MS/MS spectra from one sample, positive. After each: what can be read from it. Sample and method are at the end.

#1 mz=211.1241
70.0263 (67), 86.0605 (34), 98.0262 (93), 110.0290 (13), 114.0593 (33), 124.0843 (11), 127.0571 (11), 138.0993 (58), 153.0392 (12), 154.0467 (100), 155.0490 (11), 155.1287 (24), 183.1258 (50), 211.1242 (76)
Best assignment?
Unknown. It comes off at 4.8 min.

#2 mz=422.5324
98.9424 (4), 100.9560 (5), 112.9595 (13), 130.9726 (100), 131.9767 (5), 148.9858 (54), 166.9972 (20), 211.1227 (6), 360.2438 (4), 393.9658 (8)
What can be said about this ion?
Likely inorganic or metal-containing ion. It comes off at 5.0 min.

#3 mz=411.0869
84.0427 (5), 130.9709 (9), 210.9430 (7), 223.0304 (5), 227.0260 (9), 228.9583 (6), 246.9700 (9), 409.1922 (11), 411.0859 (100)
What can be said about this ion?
Likely inorganic or metal-containing ion. This scan alone may not settle the call. It comes off at 5.3 min.

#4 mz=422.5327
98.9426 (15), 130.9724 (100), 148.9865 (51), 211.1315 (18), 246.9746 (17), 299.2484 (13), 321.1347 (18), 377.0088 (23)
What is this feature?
Likely inorganic or metal-containing ion. This scan alone may not settle the call. It comes off at 5.5 min.

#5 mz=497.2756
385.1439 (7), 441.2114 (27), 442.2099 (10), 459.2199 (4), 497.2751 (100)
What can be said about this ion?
Best ion formula, uncertain: C26H34N8NaO+. This scan alone may not settle the call. It comes off at 5.7 min.
Fragment ions: m/z 497.2751 C26H34N8NaO+ (precursor) | m/z 441.2114 C22H26N8NaO+

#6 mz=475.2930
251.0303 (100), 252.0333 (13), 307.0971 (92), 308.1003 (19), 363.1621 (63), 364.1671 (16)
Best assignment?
Best ion formula, uncertain: C26H35N8O+. This ion alone may not settle the call. Some main peaks are unassigned, so the spectrum may be mixed. It comes off at 5.7 min.

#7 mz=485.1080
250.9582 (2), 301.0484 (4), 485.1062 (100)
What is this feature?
Likely siloxane background ion. This scan alone may not settle the call. It comes off at 5.8 min.

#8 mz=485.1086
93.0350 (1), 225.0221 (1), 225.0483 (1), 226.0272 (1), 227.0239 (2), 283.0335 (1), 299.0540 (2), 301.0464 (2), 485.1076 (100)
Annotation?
Likely siloxane background ion. This scan alone may not settle the call. It comes off at 5.8 min.

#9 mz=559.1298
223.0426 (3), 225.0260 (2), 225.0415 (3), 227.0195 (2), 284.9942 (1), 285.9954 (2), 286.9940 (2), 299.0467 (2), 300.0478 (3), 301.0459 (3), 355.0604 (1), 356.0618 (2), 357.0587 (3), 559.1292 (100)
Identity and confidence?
Best ion formula, uncertain: C26H25ClN6NaO3S+. This scan alone may not settle the call. It comes off at 6.2 min.
Fragment ions: m/z 559.1292 C26H25ClN6NaO3S+ (precursor) | m/z 357.0587 C22H13O3S+ | m/z 356.0618 C18H15ClN3OS+ | m/z 300.0478 C19H10NOS+ | m/z 286.9940 C10H5ClN4NaO3+ | m/z 223.0426 C11H11O3S+
Ranked candidates for C26H25ClN6O3S [M+Na]+: N#CCCN(C1CCCC1)S(=O)(=O)c1ccc(Nc2ncc3c(n2)-c2ccc(Cl)cc2NC(=O)C3)cc1 (0.08) | [C-]#[N+]CCN(C1CCCC1)S(=O)(=O)c1ccc(Nc2ncc3c(n2)-c2ccc(Cl)cc2NC(=O)C3)cc1 (0.03) | none of these (0.89)

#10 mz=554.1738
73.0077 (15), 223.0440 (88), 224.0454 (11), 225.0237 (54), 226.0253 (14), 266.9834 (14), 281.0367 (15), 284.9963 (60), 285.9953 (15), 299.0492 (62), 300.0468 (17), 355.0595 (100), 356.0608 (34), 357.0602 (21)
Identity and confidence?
Best ion formula, uncertain: C26H29ClN7O3S+. This ion alone may not settle the call. It comes off at 6.2 min.
Fragment ions: m/z 355.0595 C17H12ClN4O3+

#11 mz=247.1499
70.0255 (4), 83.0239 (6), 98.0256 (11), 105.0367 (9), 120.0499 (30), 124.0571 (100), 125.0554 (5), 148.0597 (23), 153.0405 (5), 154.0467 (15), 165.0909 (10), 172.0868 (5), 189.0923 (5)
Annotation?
Unknown. It comes off at 6.2 min.

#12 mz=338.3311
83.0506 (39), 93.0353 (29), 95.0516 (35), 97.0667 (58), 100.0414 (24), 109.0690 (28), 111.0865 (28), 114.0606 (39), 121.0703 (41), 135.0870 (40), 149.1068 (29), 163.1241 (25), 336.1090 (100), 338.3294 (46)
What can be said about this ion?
Unknown. It comes off at 6.8 min.

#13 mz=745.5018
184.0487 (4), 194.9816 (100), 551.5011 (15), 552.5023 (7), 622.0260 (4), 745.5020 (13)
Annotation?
Best ion formula, uncertain: C38H75NaO10P+. It comes off at 6.8 min.
Fragment ions: m/z 745.5020 C38H75NaO10P+ (precursor) | m/z 551.5011 C33H68NaO4+

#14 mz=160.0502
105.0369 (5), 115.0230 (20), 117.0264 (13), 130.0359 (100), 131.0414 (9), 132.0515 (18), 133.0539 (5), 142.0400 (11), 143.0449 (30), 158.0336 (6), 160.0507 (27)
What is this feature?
Losses from the precursor: H2O to 142.0400. It comes off at 7.1 min.

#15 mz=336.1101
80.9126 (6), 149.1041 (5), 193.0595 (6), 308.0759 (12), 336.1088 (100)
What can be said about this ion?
Best ion formula, uncertain: C17H14N5O3+. This scan alone may not settle the call. It comes off at 7.4 min.

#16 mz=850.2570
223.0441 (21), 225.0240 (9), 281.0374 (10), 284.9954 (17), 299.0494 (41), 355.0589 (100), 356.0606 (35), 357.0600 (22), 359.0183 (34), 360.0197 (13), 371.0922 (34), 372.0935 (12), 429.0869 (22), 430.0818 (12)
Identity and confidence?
Best ion formula, uncertain: C42H44NO18+. This ion alone may not settle the call. It comes off at 7.6 min.
Fragment ions: m/z 430.0818 C13H20NO15+ | m/z 429.0869 C14H21O15+ | m/z 371.0922 C23H15O5+ | m/z 357.0600 C18H13O8+ | m/z 284.9954 C6H7NO12+• | m/z 281.0374 C8H11NO10+• | m/z 225.0240 C6H9O9+ | m/z 223.0441 C7H11O8+

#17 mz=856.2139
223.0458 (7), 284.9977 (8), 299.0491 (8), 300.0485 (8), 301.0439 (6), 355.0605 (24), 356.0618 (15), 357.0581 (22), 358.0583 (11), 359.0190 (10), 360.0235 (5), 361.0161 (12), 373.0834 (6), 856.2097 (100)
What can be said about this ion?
Best ion formula, uncertain: C42H40NaO18+. The selected precursor is its M+1 isotope peak. It comes off at 7.6 min.

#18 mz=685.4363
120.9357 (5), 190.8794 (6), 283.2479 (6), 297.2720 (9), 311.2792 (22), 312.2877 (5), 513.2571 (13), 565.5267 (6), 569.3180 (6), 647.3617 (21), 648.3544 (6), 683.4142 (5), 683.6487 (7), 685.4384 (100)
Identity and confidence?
Best ion formula, uncertain: C42H63NaO4P+. This ion alone may not settle the call. It comes off at 7.7 min.

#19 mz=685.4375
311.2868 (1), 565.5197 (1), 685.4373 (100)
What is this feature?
[M+Na]+ of C42H63O4P; best candidate, uncertain: Tris(2,4-di-tert-butylphenyl)phosphate, CC(C)(C)c1ccc(OP(=O)(Oc2ccc(C(C)(C)C)cc2C(C)(C)C)Oc2ccc(C(C)(C)C)cc2C(C)(C)C)c(C(C)(C)C)c1. Class: Organic phosphoric acids and derivatives. This ion alone may not settle the call. It comes off at 8.3 min.

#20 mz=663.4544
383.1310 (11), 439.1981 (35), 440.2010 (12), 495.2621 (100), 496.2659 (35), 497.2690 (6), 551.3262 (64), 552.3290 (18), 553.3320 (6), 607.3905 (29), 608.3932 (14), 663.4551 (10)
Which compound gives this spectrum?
Ion formula C42H64O4P+; adduct and structure open. This scan alone may not settle the call. It comes off at 8.4 min.

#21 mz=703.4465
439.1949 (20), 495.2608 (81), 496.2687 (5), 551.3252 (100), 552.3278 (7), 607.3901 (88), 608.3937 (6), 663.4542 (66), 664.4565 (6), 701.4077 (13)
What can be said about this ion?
Best ion formula, uncertain: C42H65NaO5P+. It comes off at 8.5 min.
Fragment ions: m/z 663.4542 C42H64O4P+ | m/z 551.3252 C32H49NaO4P+

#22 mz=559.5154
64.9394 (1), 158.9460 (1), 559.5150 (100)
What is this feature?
Likely inorganic or metal-containing ion. This scan alone may not settle the call. It comes off at 8.6 min.

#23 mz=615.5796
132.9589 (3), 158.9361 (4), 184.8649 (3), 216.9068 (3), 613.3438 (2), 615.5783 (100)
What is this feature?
Likely inorganic or metal-containing ion. It comes off at 9.0 min.

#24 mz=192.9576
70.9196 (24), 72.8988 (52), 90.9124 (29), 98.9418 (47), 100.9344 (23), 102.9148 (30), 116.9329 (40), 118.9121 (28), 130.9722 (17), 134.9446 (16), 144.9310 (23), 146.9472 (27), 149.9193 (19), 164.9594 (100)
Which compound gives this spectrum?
Likely inorganic or metal-containing ion. It comes off at 9.5 min.

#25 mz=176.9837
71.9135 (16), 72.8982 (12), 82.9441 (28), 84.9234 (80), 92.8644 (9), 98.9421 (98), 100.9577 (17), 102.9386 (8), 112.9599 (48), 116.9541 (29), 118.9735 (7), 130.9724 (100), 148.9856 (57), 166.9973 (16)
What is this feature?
Likely inorganic or metal-containing ion. It comes off at 9.6 min.

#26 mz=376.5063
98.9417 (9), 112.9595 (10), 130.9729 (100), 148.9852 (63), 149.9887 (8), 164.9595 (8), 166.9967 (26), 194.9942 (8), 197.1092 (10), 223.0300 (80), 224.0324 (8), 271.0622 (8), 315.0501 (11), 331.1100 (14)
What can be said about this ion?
Likely inorganic or metal-containing ion. This scan alone may not settle the call. It comes off at 9.6 min.

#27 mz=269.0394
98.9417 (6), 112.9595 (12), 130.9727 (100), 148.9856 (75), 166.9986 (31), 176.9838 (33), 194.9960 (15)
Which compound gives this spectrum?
Likely inorganic or metal-containing ion. It comes off at 9.6 min.

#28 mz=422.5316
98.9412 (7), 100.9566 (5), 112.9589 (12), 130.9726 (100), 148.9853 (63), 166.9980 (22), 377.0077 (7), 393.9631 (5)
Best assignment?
Likely inorganic or metal-containing ion. It comes off at 9.6 min.

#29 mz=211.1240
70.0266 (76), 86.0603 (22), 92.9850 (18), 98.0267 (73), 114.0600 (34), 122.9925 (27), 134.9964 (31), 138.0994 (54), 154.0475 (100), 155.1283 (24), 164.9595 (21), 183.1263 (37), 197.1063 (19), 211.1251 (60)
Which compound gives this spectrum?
Not annotated. It comes off at 9.8 min.

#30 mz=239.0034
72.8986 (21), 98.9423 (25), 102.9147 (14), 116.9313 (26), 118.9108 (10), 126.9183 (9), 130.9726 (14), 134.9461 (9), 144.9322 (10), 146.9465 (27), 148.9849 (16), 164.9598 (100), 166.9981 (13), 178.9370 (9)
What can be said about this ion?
Likely inorganic or metal-containing ion. It comes off at 9.9 min.

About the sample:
MS platform: impact HD
Run type: pooled QC
Study: Human Skin Microbiome Isolates
Repository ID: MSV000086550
